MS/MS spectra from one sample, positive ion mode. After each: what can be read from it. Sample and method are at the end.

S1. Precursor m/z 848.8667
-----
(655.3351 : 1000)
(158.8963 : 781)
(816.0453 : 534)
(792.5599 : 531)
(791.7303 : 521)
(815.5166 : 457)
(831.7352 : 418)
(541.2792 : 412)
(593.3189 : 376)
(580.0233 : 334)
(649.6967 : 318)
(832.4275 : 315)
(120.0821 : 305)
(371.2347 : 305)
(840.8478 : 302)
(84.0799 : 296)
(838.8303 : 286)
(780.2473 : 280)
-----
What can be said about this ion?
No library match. No formula scored well. The spectrum may be mixed. Observed at 390 s. Collision energy 15.

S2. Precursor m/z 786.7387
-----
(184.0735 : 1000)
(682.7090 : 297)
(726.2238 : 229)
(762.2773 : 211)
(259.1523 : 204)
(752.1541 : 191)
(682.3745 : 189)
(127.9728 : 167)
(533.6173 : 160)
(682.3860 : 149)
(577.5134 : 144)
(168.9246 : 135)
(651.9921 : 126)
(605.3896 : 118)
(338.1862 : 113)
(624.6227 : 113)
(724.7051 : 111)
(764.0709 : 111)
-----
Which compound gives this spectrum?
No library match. No formula scored well. The spectrum may be mixed. Observed at 369 s. Collision energy 15.

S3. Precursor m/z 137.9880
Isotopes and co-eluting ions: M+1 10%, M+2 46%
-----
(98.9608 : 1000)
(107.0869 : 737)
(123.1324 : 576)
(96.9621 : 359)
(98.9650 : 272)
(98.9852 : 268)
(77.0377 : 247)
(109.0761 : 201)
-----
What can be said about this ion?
Reads as inorganic or metal-containing ion. This scan alone may not settle the call. (p = 0.78). Observed at 361 s. Collision energy 15.

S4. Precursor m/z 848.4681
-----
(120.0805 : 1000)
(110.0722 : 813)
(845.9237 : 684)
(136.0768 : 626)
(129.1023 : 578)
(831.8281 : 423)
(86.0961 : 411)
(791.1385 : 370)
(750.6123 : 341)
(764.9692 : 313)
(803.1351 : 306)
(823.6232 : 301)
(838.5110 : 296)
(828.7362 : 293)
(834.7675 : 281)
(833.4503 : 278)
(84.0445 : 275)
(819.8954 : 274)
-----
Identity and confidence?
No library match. No formula scored well. The spectrum may be mixed. Observed at 372 s. Collision energy 15.

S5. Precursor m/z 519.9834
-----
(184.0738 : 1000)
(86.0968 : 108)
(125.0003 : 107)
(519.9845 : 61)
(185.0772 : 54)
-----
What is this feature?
Reads as multiply charged ion. This ion alone may not settle the call. (p = 0.90) The spectrum may be mixed. Observed at 511 s. Collision energy 15.

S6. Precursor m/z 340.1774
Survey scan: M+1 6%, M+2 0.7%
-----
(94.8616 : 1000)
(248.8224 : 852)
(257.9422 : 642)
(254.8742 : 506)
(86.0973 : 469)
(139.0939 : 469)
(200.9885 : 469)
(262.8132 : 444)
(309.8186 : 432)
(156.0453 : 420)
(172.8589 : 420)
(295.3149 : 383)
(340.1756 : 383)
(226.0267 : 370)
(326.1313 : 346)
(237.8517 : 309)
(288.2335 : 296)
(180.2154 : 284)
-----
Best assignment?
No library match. No formula scored well. Observed at 156 s. Collision energy 15.

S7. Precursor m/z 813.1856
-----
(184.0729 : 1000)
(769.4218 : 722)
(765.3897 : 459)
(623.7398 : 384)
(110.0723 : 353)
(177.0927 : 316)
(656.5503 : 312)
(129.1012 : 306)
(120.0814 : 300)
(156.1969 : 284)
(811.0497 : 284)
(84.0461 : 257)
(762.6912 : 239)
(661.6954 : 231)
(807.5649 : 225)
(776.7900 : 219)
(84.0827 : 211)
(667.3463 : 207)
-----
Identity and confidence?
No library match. No formula scored well. The spectrum may be mixed. Observed at 381 s. Collision energy 15.

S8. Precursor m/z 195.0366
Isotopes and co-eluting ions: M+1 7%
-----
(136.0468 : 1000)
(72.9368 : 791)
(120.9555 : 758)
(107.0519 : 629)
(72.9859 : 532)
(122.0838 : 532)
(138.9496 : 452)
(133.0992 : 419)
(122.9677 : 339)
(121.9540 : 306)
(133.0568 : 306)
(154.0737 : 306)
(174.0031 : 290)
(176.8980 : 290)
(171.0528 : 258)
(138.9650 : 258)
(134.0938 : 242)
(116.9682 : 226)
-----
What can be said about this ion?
Reads as inorganic or metal-containing ion. This scan alone may not settle the call. (p = 0.78). Observed at 132 s. Collision energy 15.

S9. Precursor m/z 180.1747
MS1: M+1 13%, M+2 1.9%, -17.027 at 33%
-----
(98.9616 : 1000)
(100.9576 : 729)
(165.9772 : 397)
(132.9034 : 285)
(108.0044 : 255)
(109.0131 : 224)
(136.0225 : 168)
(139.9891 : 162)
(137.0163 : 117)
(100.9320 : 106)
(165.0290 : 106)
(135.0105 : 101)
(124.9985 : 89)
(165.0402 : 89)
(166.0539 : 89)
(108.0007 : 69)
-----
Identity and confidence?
Best ion formula, uncertain: C12H22N+. Possibly formed in the source. Some main peaks are unassigned, so the spectrum may be mixed. Observed at 420 s. Collision energy 15.

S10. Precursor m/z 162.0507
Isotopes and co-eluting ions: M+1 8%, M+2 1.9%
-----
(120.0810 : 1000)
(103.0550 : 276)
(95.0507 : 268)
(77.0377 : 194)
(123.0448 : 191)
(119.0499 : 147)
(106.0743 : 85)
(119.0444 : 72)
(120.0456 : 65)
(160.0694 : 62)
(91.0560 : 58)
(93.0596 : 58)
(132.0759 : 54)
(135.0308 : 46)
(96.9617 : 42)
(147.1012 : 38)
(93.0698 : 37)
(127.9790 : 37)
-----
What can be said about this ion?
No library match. No formula scored well. Observed at 54 s. Collision energy 15.

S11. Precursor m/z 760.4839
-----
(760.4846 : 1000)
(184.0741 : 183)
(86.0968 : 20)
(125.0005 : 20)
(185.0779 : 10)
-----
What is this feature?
Reads as multiply charged ion. This ion alone may not settle the call. (p = 0.90) The spectrum may be mixed. Observed at 533 s. Collision energy 15.

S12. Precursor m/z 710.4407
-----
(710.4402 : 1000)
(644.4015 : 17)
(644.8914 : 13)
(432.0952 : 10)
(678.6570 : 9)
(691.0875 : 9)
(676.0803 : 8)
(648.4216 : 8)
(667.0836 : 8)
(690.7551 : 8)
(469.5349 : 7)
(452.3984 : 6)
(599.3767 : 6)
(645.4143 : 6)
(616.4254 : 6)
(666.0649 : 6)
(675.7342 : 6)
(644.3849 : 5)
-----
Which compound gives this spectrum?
Reads as multiply charged ion. This ion alone may not settle the call. (p = 0.90) The spectrum may be mixed. Observed at 495 s. Collision energy 15.

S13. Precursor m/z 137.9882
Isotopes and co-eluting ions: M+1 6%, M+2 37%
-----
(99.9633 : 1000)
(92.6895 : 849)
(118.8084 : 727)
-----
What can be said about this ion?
Reads as inorganic or metal-containing ion. This scan alone may not settle the call. (p = 0.75). Observed at 104 s. Collision energy 15.

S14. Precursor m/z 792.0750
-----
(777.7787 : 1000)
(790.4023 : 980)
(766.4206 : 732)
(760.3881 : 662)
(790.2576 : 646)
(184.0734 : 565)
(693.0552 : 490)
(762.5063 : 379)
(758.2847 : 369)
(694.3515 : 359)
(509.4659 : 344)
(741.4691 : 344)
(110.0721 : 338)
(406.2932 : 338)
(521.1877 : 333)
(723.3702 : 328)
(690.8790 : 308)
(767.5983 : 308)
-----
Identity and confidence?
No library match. No formula scored well. The spectrum may be mixed. Observed at 374 s. Collision energy 15.

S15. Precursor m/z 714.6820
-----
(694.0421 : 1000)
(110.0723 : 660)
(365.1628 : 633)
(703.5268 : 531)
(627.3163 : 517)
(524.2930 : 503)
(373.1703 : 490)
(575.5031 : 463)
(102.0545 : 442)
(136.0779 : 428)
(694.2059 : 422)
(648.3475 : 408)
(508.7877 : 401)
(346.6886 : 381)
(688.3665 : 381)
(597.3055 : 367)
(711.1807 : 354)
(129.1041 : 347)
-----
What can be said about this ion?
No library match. No formula scored well. The spectrum may be mixed. Observed at 370 s. Collision energy 15.

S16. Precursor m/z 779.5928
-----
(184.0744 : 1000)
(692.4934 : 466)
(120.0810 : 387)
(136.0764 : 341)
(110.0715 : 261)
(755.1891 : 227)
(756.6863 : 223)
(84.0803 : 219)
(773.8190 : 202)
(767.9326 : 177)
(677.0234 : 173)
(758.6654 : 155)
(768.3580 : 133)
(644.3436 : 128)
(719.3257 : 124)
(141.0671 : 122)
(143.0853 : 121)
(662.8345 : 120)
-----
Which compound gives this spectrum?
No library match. No formula scored well. The spectrum may be mixed. Observed at 378 s. Collision energy 15.

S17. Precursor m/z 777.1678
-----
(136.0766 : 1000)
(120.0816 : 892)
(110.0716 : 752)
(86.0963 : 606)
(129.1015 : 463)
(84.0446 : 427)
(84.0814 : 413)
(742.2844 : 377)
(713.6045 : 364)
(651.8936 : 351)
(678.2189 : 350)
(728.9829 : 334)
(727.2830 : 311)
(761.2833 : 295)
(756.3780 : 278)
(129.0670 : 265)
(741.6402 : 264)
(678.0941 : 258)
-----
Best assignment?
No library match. No formula scored well. The spectrum may be mixed. Observed at 373 s. Collision energy 15.

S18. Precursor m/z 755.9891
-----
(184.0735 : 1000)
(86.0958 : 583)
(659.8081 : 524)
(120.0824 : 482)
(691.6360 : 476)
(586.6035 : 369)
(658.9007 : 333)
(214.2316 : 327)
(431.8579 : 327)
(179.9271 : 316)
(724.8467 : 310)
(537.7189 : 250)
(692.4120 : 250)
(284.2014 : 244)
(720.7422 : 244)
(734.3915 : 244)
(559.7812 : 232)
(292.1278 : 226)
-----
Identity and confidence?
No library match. No formula scored well. The spectrum may be mixed. Observed at 362 s. Collision energy 15.

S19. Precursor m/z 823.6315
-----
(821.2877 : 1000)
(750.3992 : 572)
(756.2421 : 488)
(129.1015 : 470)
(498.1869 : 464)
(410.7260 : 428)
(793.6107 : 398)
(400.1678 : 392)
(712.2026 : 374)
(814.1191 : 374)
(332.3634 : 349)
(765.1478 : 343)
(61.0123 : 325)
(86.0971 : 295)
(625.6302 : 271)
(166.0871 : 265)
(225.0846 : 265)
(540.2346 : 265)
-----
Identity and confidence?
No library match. No formula scored well. The spectrum may be mixed. Observed at 364 s. Collision energy 15.

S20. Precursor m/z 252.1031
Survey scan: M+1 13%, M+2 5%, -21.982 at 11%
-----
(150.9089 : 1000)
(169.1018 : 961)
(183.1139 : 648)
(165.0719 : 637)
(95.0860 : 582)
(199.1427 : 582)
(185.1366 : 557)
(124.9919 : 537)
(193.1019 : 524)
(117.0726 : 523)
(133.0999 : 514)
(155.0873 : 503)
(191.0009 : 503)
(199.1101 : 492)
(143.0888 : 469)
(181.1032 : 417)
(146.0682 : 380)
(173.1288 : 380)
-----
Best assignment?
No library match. No formula scored well. Observed at 435 s. Collision energy 15.

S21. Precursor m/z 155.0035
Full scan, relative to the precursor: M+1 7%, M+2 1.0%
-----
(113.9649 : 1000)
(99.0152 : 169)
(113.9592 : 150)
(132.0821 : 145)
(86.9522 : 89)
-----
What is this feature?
Reads as inorganic or metal-containing ion. This scan alone may not settle the call. (p = 0.78). Observed at 112 s. Collision energy 15.

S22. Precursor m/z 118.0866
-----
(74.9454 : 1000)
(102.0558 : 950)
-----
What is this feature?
Ion formula C5H12NO2+; adduct and structure open. This scan alone may not settle the call. Some main peaks are unassigned, so the spectrum may be mixed. The spectrum may be mixed. Observed at 246 s. Collision energy 15.

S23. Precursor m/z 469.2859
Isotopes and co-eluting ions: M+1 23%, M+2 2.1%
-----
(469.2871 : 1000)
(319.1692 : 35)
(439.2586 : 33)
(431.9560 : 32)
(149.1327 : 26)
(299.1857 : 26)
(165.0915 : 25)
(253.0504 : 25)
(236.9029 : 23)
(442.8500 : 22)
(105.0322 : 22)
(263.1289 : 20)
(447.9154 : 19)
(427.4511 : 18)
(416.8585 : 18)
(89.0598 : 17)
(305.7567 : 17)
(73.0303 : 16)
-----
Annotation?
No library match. No formula scored well. Observed at 474 s. Collision energy 15.

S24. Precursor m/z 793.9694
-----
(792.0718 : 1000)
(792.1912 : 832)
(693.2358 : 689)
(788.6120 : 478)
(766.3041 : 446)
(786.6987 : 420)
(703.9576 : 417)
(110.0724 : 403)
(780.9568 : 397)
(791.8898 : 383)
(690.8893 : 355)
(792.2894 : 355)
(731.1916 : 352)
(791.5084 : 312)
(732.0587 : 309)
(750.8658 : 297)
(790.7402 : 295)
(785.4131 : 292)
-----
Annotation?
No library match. No formula scored well. The spectrum may be mixed. Observed at 368 s. Collision energy 15.

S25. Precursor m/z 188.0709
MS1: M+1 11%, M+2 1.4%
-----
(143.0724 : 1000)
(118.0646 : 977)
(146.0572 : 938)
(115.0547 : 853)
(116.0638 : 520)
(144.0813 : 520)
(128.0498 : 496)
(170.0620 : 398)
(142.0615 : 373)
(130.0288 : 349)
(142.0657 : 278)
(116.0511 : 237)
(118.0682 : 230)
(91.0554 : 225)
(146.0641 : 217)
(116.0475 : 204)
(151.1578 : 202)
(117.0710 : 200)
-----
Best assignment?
Ion formula C11H10NO2+; adduct and structure open. Some main peaks are unassigned, so the spectrum may be mixed. Observed at 127 s. Collision energy 15.

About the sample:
Acquired on: Waters SYNAPT G2-S
